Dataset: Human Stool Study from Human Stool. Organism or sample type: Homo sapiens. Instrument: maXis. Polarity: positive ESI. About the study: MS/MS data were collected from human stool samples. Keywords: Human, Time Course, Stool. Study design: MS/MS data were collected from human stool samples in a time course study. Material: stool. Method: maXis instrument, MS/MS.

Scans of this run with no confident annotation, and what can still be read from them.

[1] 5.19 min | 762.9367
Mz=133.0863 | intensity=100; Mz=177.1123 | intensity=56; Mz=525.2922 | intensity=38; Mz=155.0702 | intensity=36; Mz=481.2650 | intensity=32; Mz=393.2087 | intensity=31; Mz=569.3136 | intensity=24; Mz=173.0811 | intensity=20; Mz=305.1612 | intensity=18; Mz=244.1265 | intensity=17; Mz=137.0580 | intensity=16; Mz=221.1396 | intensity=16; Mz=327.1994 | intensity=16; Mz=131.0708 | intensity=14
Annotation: Small ions: 133.0863 C6H13O3+, 131.0708 C6H11O3+. Possible markers: 133.0863 (polyethylene glycol unit).

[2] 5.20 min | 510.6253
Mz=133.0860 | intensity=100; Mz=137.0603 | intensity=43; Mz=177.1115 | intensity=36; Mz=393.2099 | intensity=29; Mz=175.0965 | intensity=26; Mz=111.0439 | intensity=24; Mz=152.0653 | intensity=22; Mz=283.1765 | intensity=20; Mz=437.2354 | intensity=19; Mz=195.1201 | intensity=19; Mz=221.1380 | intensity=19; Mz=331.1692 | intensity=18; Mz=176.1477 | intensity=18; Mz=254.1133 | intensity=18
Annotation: Small ions: 137.0603 C8H9O2+, 133.0860 C6H13O3+. Possible markers: 133.0860 (polyethylene glycol unit).

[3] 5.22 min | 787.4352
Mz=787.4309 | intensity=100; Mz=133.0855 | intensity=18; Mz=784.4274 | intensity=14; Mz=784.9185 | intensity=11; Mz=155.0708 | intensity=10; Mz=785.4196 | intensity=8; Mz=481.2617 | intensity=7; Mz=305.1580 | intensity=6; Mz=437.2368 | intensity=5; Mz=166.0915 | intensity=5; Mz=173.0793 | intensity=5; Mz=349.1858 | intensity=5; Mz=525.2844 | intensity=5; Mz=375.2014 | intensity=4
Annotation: Small ions: 155.0708 C8H11O3+.

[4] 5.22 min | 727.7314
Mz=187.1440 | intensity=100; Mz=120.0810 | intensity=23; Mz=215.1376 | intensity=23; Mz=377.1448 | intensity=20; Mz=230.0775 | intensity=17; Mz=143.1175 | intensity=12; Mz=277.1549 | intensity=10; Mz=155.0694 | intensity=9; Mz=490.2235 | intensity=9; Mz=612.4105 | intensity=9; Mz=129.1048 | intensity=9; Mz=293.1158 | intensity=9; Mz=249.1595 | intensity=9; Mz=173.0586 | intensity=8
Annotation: Small ions: 120.0810 C8H10N+. Possible markers: 120.0810 (phenylalanine immonium).

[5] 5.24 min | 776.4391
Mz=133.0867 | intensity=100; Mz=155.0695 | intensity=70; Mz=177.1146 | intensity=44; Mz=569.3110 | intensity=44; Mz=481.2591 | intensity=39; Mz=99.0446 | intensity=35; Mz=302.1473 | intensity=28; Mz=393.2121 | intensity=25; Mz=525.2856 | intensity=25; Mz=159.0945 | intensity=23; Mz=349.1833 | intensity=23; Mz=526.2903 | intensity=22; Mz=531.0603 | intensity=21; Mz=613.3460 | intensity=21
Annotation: Small ions: 133.0867 C6H13O3+, 99.0446 C5H7O2+. Possible markers: 133.0867 (polyethylene glycol unit).

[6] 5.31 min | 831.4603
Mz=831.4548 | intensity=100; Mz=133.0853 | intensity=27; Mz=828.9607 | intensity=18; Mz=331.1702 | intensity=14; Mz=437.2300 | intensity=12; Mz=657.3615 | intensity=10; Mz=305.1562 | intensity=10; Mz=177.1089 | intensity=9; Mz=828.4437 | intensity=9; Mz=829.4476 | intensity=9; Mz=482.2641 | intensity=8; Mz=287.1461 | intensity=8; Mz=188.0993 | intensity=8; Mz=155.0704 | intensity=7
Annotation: Unknown.

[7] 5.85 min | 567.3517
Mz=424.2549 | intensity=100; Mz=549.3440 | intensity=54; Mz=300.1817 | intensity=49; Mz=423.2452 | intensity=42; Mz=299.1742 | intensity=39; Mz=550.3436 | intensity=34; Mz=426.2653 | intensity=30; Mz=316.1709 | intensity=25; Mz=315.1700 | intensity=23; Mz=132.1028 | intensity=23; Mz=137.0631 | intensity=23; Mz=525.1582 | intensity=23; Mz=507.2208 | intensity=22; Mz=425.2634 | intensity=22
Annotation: Losses from the precursor: H2O to 549.3440. Small ions: 132.1028 C6H14NO2+.

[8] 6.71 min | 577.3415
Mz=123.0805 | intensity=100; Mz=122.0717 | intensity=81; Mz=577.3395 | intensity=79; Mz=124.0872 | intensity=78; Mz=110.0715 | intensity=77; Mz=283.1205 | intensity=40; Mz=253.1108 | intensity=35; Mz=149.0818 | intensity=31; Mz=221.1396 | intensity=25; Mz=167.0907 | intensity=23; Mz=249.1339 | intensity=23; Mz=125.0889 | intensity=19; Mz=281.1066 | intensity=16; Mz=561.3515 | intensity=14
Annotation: Small ions: 124.0872 C6H10N3+, 110.0715 C5H8N3+. Possible markers: 110.0715 (histidine immonium).

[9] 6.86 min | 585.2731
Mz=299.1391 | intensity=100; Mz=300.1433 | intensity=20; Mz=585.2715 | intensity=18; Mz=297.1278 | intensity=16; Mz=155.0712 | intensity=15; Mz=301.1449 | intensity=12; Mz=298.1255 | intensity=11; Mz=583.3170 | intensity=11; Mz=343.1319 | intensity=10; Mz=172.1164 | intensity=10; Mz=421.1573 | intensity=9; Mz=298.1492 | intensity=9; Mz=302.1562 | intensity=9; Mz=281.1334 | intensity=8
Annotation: Small ions: 155.0712 C8H11O3+.

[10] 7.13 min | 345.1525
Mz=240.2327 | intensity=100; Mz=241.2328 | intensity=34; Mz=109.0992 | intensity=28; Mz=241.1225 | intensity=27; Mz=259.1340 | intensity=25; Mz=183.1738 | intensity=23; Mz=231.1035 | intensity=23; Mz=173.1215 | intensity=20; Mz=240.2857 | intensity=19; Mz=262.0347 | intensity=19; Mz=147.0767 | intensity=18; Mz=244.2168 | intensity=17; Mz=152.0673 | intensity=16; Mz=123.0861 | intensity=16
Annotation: Small ions: 147.0767 C5H11N2O3+.

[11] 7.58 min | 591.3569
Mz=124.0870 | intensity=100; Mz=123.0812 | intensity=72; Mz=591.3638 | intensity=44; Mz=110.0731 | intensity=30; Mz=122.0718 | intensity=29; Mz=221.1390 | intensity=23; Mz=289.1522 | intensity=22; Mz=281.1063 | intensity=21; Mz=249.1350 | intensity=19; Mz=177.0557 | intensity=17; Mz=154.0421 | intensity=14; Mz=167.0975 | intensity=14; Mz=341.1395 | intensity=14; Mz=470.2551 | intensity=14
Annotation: Small ions: 124.0870 C6H10N3+, 123.0812 C8H11O+.

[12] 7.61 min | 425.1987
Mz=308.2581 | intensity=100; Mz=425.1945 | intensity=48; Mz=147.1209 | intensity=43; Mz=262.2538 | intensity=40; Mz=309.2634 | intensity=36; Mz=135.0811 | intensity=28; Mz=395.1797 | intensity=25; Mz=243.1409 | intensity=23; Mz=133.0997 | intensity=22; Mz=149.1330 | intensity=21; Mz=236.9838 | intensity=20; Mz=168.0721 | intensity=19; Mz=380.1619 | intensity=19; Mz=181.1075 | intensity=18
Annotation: Small ions: 149.1330 C11H17+, 135.0811 C9H11O+.

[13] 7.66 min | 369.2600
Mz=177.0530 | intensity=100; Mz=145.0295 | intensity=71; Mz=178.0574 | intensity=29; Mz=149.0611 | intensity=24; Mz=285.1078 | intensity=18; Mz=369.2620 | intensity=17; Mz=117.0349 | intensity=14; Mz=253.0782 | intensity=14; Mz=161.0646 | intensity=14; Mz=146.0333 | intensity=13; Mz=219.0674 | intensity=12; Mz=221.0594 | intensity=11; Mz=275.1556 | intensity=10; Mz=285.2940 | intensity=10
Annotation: Unknown.

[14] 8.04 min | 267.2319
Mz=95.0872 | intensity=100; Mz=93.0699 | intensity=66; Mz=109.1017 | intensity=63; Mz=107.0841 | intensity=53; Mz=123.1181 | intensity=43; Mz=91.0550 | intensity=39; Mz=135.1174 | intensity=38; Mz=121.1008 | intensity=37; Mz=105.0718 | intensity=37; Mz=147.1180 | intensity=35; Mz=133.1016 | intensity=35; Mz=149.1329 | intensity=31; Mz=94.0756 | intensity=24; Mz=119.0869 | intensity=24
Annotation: Tentative composition C17H31O2+. This ion alone may not settle the call. Much of the strong signal is not assigned to this ion.

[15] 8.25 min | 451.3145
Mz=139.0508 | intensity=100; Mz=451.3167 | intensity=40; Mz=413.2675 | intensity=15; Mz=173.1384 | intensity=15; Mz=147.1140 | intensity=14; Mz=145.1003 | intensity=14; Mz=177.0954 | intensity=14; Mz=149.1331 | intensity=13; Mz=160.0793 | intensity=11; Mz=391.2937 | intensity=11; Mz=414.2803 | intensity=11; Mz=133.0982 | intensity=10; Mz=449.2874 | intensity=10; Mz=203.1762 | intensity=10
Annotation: Losses from the precursor: C2H4O2 to 391.2937. Small ions: 149.1331 C11H17+.
